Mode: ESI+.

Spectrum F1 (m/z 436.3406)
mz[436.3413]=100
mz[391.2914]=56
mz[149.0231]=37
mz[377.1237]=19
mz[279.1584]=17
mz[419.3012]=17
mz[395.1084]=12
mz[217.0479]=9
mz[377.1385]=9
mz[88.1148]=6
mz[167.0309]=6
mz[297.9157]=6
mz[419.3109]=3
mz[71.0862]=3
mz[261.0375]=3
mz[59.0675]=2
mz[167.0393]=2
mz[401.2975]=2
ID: Best ion formula, uncertain: C26H46NO4+. A better scan would help confirm this. RT = 8.4 min

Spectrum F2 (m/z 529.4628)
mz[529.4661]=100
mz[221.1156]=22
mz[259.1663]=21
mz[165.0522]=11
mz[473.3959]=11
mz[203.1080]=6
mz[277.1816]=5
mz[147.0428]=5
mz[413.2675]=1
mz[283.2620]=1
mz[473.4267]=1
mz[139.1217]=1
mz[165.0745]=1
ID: [M+H]+ of C35H60O3; a weak lead is CCCCCCCCCCCCCCCCCCOC(=O)C=Cc1cc(C(C)(C)C)c(O)c(C(C)(C)C)c1 or something close to it. (p = 0.67). RT = 8.4 min.
Structure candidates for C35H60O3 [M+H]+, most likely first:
- 67% CCCCCCCCCCCCCCCCCCOC(=O)C=Cc1cc(C(C)(C)C)c(O)c(C(C)(C)C)c1
- 33% other
Peak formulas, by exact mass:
- 147.0428: C9H7O2+
- 203.1080: C13H15O2+
- 221.1156: C13H17O3+
- 259.1663: C17H23O2+
- 277.1816: C17H25O3+
- 283.2620: C18H35O2+
- 473.3959: C31H53O3+ (loss of C4H8)
- 529.4661: C35H61O3+ precursor

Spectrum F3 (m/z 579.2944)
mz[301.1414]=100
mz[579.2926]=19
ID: Best ion formula, uncertain: C32H44NaO8+. A better scan would help confirm this. (p = 0.86). RT = 8.4 min

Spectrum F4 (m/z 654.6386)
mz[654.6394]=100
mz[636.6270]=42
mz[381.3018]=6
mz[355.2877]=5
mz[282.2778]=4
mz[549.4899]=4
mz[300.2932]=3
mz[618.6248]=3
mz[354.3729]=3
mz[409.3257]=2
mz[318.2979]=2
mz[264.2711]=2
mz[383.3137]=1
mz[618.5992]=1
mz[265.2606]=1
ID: Tentatively the lipid Cer 41:0;O3 (C41H83NO4, [M+H]+). (p = 0.67). RT = 8.4 min.
Peak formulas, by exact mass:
- 282.2778: C18H36NO+
- 318.2979: C18H40NO3+
- 354.3729: C23H48NO+
- 636.6270: C41H82NO3+ (loss of H2O)
- 654.6394: C41H84NO4+ precursor

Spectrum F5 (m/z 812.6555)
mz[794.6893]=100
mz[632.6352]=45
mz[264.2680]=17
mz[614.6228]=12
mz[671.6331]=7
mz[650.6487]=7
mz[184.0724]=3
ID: The ion is C47H91NO7P+. A better scan would help confirm this. RT = 8.5 min

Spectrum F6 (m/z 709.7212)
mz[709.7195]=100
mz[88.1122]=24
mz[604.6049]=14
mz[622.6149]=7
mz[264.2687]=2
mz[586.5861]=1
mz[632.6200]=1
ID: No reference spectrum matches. Tentative formulas, best first: C45H93N2O3+ 0.16. Fragments with one fitting formula: 88.1122 C5H14N+. RT = 8.5 min

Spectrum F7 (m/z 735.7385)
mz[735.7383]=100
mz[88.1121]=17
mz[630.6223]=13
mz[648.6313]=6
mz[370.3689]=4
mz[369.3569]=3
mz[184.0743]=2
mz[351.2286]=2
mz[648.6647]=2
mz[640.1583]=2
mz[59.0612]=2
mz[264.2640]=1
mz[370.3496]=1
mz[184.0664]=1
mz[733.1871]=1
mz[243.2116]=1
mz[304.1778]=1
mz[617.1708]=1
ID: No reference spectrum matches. Tentative formulas, best first: C47H95N2O3+ 0.14. Fragments with one fitting formula: 88.1121 C5H14N+, 59.0612 C2H7N2+. RT = 8.6 min

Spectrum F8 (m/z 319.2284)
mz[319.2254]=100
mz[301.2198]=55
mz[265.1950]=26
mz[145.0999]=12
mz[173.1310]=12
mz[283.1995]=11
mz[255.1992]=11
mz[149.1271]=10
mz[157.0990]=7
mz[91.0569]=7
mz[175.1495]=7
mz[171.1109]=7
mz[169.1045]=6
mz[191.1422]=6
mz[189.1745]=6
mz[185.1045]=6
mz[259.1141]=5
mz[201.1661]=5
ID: The ion is C20H31O3+. RT = 8.6 min

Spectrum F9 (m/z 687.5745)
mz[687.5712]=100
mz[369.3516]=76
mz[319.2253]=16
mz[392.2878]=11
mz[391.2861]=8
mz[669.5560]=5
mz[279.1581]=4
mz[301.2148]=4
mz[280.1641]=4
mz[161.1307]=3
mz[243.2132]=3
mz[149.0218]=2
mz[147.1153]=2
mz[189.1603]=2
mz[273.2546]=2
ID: Ion C47H75O3+, likely [M+H]+ of C47H74O3; structure open. Class: Steroids and steroid derivatives. (p = 0.90). RT = 8.6 min.
Peak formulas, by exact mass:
- 301.2148: C20H29O2+
- 319.2253: C20H31O3+
- 369.3516: C27H45+
- 669.5560: C47H73O2+ (loss of H2O)
- 687.5712: C47H75O3+ precursor

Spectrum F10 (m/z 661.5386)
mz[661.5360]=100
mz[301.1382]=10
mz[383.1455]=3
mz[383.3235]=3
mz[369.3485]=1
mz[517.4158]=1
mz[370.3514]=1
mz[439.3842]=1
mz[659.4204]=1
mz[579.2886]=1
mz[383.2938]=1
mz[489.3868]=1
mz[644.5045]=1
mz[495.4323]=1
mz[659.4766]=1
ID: Tentatively the lipid HexCer 30:1;O2 (C36H69NO8, [M+NH4]+). A better scan would help confirm this. (p = 0.59). RT = 8.8 min.
Peak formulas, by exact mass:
- 301.1382: C13H21N2O6+
- 369.3485: C22H45N2O2+
- 383.3235: C22H43N2O3+
- 439.3842: C26H51N2O3+
- 489.3868: C26H53N2O6+
- 517.4158: C28H57N2O6+
- 644.5045: C36H70NO8+ (loss of NH3)
- 661.5360: C36H73N2O8+ precursor

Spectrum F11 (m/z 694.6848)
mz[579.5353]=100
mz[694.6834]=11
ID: Reads as inorganic or metal-containing ion. (p = 0.80). RT = 8.8 min

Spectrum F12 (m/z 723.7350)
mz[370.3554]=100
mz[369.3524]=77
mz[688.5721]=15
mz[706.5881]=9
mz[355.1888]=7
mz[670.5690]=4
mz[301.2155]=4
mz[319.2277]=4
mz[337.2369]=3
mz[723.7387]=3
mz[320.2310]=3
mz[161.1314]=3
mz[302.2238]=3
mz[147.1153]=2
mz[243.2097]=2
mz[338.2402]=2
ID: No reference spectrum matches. Tentative formulas, best first: C46H95N2O3+ 0.47. RT = 8.8 min

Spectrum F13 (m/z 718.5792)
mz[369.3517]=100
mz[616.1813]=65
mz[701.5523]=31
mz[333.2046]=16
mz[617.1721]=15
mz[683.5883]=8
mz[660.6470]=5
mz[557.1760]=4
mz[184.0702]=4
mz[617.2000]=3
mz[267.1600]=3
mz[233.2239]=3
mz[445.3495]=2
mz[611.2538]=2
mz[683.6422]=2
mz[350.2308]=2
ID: Ion C47H76NO4+, likely [M+NH4]+ of C47H72O4; structure open. Class: Steroids and steroid derivatives. A better scan would help confirm this. (p = 0.90). RT = 8.9 min.
Structure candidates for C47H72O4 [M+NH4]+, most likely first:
- 12% CCCCC1CCC(c2ccc(OC(=O)CCC(=O)OC3CCC4(C)C(=CCC5C4CCC4(C)C(C(C)CCCC(C)C)CCC54)C3)cc2)CC1
- 4% CC(C)CCCC(C)C1CCC2C3CC=C4CC(OC(=O)CCCC=CCC5C=CC(=O)C5=CC=CCCCCCO)CCC4(C)C3CCC12C (in silico)
- 84% other
Peak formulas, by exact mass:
- 333.2046: C20H29O4+
- 369.3517: C27H45+
- 701.5523: C47H73O4+ (loss of NH3)

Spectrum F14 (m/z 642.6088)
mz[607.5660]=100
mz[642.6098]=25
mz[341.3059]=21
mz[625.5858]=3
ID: Best ion formula, uncertain: C39H80NO5+. RT = 9.0 min.
Peak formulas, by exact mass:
- 341.3059: C21H41O3+
- 607.5660: C39H75O4+ (loss of H2O + NH3)

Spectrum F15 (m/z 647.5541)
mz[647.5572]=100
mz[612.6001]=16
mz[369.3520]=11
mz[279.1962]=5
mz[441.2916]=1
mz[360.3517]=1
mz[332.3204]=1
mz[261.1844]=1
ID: The ion is C39H76NaO5+. Class: Glycerolipids. This ion alone may not settle the call. (p = 0.95). RT = 9.0 min.
Peak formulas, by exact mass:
- 279.1962: C17H27O3+
- 647.5572: C39H76NaO5+ precursor

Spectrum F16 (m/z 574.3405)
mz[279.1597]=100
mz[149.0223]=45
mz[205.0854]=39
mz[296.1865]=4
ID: Best ion formula, uncertain: C32H48NO8+. This ion alone may not settle the call. (p = 0.90). RT = 9.1 min.
Peak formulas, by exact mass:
- 149.0223: C8H5O3+
- 205.0854: C12H13O3+
- 279.1597: C16H23O4+
- 296.1865: C16H26NO4+

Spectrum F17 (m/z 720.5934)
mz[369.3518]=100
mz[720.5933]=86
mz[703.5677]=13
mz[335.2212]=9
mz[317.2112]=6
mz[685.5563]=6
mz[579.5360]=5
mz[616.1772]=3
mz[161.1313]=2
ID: Tentatively CCCCCC(O)C=CC1C(=O)C=CC1CC=CCCCC(=O)OC1CCC2(C)C(=CCC3C2CCC2(C)C(C(C)CCCC(C)C)CCC32)C1 (C47H74O4, [M+NH4]+). Class: Steroids and steroid derivatives. (p = 0.62). RT = 9.1 min.
Structure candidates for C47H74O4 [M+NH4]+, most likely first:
- 62% CCCCCC(O)C=CC1C(=O)C=CC1CC=CCCCC(=O)OC1CCC2(C)C(=CCC3C2CCC2(C)C(C(C)CCCC(C)C)CCC32)C1
- 38% other
Peak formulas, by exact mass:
- 317.2112: C20H29O3+
- 335.2212: C20H31O4+
- 369.3518: C27H45+
- 579.5360: C37H71O4+
- 685.5563: C47H73O3+ (loss of H2O + NH3)
- 703.5677: C47H75O4+ (loss of NH3)
- 720.5933: C47H78NO4+ precursor

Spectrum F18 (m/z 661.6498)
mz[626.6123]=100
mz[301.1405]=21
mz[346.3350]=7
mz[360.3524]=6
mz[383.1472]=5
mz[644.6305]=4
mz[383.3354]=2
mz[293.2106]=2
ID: Reads as inorganic or metal-containing ion. A better scan would help confirm this. (p = 0.58). RT = 9.2 min

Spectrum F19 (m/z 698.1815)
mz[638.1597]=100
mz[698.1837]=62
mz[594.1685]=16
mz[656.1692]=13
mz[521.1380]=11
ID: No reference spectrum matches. No formula scored well. Losses from the precursor: C2H2O to 656.1692, C2H4O2 to 638.1597. RT = 9.2 min

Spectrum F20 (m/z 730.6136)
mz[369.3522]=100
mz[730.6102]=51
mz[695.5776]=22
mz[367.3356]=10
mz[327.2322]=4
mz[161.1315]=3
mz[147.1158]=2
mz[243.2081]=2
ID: Likely the lipid CE 22:6;O (C49H76O3, [M+NH4]+). (p = 0.85). RT = 9.2 min.
Peak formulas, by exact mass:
- 367.3356: C27H43+
- 369.3522: C27H45+
- 695.5776: C49H75O2+ (loss of H2O + NH3)
- 730.6102: C49H80NO3+ precursor

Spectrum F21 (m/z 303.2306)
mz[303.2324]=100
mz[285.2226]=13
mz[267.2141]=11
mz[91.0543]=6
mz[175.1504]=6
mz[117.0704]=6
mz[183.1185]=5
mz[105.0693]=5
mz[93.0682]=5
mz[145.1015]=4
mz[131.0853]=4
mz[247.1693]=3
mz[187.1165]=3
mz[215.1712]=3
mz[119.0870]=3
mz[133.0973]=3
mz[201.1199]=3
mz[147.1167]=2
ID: Best ion formula, uncertain: C20H31O2+. (p = 0.84). RT = 9.3 min.
Peak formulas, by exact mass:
- 91.0543: C7H7+
- 93.0682: C7H9+
- 105.0693: C8H9+
- 117.0704: C9H9+
- 131.0853: C10H11+
- 145.1015: C11H13+
- 147.1167: C11H15+
- 247.1693: C16H23O2+ (loss of C4H8)
- 285.2226: C20H29O+ (loss of H2O)
- 303.2324: C20H31O2+ precursor

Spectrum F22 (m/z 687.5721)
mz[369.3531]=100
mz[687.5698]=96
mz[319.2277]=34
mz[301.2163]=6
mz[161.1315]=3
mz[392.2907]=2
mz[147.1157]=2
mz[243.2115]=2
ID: Best ion formula, uncertain: C47H75O3+. This ion alone may not settle the call. (p = 0.85). RT = 9.5 min.
Peak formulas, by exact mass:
- 301.2163: C20H29O2+
- 319.2277: C20H31O3+
- 369.3531: C27H45+
- 687.5698: C47H75O3+ precursor

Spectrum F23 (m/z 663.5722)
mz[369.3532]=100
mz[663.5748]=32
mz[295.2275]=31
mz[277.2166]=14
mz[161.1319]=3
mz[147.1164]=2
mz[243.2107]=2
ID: Ion C45H75O3+, likely [M+H]+ of C45H74O3; structure open. Class: Steroids and steroid derivatives. (p = 1.00). RT = 9.5 min.
Structure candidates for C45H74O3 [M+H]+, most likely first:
- 14% CCCCCc1oc(CCCCCCC(=O)OC2CCC3(C)C(=CCC4C3CCC3(C)C(C(C)CCCC(C)C)CCC43)C2)c(C)c1C
- 86% other
Peak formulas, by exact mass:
- 277.2166: C18H29O2+
- 295.2275: C18H31O3+
- 369.3532: C27H45+
- 663.5748: C45H75O3+ precursor

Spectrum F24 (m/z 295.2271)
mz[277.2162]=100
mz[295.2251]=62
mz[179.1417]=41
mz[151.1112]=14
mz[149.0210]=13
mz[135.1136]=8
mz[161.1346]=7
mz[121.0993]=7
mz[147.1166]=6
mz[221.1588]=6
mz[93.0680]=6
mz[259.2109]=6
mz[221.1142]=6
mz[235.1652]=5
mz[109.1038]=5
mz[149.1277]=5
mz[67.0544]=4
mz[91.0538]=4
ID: The ion is C18H31O3+. A better scan would help confirm this. (p = 0.98). RT = 9.5 min.
Peak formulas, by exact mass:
- 67.0544: C5H7+
- 91.0538: C7H7+
- 121.0993: C9H13+
- 147.1166: C11H15+
- 151.1112: C10H15O+
- 179.1417: C12H19O+
- 277.2162: C18H29O2+ (loss of H2O)
- 295.2251: C18H31O3+ precursor

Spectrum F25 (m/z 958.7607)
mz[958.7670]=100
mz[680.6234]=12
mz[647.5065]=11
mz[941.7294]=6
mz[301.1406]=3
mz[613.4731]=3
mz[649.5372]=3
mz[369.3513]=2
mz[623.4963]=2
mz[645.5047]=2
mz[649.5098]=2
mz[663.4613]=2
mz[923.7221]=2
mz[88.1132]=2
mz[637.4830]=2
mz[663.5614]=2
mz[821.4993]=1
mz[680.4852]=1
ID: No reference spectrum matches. No formula scored well. Losses from the precursor: NH3 to 941.7294, H2O + NH3 to 923.7221. Fragments with one fitting formula: 88.1132 C5H14N+. RT = 9.6 min

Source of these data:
Organism or sample type: Mus musculus
Material: plasma
Treatment: high-fat diet
Time: 24 weeks of age
Strain: C57BL/6
Title: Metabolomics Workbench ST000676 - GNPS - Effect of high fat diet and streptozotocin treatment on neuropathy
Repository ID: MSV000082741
